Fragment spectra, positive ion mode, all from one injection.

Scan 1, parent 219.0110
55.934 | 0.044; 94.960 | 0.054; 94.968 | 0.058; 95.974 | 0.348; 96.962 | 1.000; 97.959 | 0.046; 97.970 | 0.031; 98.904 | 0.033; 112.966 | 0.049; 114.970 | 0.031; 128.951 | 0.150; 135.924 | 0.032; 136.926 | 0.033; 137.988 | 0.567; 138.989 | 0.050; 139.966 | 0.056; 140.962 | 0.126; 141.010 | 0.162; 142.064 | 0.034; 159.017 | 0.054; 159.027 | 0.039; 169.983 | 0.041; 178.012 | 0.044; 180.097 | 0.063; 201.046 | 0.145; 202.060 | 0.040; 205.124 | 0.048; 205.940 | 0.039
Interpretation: Likely inorganic or metal-containing ion. Confidence 0.80. tR 242 s.

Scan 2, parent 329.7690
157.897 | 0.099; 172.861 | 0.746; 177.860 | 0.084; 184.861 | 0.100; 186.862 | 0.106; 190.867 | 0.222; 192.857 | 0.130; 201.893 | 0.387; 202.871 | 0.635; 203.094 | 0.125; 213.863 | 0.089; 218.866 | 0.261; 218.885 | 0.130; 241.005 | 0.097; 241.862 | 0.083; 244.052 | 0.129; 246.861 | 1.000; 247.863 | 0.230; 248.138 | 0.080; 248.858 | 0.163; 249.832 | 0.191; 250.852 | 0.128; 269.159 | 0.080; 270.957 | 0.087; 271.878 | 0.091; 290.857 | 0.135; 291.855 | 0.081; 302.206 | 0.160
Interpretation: Likely inorganic or metal-containing ion. Confidence 0.65. tR 242 s.

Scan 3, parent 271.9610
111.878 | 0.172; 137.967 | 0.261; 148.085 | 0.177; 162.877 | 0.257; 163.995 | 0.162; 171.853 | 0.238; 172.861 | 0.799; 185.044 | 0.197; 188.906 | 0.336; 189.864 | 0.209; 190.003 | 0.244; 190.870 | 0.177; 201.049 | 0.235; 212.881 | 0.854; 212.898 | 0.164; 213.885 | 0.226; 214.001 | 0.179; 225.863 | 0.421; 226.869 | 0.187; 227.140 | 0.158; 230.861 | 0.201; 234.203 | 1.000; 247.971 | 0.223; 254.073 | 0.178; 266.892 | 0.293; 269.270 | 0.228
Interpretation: Likely inorganic or metal-containing ion. Confidence 0.65. tR 244 s.

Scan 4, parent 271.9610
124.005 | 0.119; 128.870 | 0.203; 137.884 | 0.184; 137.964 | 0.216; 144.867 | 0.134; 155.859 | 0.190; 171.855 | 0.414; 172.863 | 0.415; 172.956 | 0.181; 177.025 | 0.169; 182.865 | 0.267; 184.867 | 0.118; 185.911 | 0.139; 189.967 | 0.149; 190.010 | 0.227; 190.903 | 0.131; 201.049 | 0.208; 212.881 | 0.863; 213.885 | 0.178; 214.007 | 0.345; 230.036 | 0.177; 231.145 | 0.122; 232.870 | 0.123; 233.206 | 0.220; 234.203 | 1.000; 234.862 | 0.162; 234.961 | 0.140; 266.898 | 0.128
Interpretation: Likely inorganic or metal-containing ion. Confidence 0.65. tR 244 s.

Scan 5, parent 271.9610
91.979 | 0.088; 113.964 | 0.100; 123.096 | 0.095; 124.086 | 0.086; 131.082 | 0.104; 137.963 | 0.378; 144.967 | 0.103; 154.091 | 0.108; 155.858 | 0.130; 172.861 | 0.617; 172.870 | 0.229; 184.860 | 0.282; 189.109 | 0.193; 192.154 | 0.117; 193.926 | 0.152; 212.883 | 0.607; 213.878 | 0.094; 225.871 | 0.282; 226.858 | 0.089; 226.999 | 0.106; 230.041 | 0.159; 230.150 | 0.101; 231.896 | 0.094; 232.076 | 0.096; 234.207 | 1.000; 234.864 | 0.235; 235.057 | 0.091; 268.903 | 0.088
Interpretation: Unknown. tR 244 s.

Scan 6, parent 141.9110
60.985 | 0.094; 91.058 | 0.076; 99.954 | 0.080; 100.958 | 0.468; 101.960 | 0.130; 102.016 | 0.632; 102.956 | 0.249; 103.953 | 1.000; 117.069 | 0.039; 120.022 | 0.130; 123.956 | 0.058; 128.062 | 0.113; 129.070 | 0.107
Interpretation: Likely inorganic or metal-containing ion. This scan alone may not settle the call. Confidence 0.78. tR 245 s.

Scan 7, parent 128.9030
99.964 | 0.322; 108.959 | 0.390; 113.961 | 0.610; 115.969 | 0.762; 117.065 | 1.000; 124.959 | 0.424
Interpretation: Likely inorganic or metal-containing ion. Confidence 0.65. tR 245 s.

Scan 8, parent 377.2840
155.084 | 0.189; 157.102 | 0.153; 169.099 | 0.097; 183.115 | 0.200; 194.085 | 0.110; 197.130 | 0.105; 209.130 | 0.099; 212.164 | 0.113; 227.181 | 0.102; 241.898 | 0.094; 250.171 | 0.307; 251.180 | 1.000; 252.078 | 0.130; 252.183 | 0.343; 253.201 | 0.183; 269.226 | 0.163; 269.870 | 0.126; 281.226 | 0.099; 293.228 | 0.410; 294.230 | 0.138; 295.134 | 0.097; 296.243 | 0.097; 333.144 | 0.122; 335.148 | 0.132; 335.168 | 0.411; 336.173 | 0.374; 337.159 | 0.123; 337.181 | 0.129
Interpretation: Ion formula probably C27H37O+. tR 245 s.

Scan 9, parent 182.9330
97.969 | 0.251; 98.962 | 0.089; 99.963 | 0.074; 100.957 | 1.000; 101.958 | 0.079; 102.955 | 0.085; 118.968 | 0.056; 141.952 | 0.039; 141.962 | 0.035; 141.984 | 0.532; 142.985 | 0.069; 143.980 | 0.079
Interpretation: Likely inorganic or metal-containing ion. Confidence 0.80. tR 246 s.

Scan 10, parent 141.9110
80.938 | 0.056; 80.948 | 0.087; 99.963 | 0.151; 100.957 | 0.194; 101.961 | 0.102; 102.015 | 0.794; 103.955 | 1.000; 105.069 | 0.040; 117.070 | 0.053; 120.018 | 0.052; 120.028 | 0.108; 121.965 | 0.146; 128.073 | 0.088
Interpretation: Likely inorganic or metal-containing ion. Confidence 0.80. tR 246 s.

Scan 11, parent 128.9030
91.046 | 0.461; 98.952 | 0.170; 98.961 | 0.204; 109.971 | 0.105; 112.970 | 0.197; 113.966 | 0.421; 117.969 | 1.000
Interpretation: Likely inorganic or metal-containing ion. Confidence 0.65. tR 246 s.

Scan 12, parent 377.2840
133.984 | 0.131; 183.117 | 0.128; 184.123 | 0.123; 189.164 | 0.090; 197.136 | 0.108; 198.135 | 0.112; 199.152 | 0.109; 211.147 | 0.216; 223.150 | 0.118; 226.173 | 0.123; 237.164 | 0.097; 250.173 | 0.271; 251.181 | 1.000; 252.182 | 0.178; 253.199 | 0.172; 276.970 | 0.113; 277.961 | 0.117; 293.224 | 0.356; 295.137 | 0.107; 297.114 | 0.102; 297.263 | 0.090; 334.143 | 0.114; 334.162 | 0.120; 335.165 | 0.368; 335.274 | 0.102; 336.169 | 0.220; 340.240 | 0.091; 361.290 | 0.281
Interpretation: Ion formula probably C27H37O+. tR 246 s.

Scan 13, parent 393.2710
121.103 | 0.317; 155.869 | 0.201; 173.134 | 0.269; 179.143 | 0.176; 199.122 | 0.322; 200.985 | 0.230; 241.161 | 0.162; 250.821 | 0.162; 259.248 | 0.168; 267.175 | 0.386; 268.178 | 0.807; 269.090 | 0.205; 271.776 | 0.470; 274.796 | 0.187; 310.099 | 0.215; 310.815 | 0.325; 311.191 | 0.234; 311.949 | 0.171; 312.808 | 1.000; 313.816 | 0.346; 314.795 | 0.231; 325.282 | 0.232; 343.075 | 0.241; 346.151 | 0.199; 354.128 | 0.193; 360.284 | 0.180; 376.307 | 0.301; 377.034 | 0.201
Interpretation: Unassigned. tR 246 s.

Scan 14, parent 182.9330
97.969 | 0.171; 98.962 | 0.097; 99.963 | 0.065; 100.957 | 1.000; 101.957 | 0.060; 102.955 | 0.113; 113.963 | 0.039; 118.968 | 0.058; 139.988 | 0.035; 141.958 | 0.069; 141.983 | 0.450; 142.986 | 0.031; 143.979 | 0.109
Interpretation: Likely inorganic or metal-containing ion. Confidence 0.80. tR 246 s.

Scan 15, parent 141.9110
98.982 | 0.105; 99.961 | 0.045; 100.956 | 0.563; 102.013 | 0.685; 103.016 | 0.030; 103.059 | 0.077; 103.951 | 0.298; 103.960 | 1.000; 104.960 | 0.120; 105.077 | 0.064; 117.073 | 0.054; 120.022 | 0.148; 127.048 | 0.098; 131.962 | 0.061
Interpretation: Likely inorganic or metal-containing ion. Confidence 0.80. tR 246 s.

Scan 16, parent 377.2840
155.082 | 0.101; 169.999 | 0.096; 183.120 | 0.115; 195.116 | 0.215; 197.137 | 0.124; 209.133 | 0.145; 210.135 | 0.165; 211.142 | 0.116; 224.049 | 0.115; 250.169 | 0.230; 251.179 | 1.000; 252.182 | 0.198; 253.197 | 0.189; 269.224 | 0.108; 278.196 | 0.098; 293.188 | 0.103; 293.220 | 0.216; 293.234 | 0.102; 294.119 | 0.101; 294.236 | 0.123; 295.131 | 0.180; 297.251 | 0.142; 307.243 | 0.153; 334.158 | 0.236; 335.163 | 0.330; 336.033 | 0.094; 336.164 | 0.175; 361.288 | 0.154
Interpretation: Ion formula probably C27H37O+. tR 247 s.

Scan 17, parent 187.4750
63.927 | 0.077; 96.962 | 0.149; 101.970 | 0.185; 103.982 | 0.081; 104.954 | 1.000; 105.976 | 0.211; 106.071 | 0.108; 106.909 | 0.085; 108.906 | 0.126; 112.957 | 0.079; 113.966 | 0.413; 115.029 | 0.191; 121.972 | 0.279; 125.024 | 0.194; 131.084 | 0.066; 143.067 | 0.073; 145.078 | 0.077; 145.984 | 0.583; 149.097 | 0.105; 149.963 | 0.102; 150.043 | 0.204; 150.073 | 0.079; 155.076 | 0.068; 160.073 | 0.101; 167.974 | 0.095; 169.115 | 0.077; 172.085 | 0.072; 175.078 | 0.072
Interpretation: Unknown. tR 249 s.

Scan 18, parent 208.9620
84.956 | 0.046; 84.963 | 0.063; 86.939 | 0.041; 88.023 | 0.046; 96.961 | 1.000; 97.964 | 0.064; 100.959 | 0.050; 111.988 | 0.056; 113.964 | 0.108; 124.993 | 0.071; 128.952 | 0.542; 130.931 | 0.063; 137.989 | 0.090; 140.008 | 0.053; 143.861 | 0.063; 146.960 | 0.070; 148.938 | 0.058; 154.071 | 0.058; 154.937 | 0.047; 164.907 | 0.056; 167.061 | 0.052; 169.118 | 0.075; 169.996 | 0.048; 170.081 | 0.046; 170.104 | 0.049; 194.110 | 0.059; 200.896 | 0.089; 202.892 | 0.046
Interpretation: Likely inorganic or metal-containing ion. Confidence 0.65. tR 251 s.

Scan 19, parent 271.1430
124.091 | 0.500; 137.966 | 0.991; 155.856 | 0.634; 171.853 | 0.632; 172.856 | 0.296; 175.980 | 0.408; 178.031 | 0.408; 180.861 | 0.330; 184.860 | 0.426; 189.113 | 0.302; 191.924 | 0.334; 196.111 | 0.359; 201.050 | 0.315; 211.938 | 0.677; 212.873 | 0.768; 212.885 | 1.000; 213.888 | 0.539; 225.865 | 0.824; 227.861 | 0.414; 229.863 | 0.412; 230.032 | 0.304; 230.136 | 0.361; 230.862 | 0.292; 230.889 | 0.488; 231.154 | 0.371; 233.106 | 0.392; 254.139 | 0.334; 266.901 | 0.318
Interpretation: Neutral losses: C2H5NO2 to 196.111. tR 251 s.

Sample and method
Instrument: Xevo TQ MS
Run type: blank
Study: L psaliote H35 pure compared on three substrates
